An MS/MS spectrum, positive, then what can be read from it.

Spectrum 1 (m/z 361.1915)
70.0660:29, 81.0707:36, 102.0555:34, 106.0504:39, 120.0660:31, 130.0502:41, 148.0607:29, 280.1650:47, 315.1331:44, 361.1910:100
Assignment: By mass alone: 130.0502 C5H8NO3+, 120.0660 C4H10NO3+, 106.0504 C3H8NO3+, 102.0555 C4H8NO2+, 81.0707 C6H9+. Elutes at 14.3 min.

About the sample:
Organism: Bacillus amyloliquefaciens
MS platform: Q Exactive
Preparation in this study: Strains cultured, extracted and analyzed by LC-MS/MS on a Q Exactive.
This injection: strain: GZYCT-4
Title: Tiny Earth JGI strains Batch 1
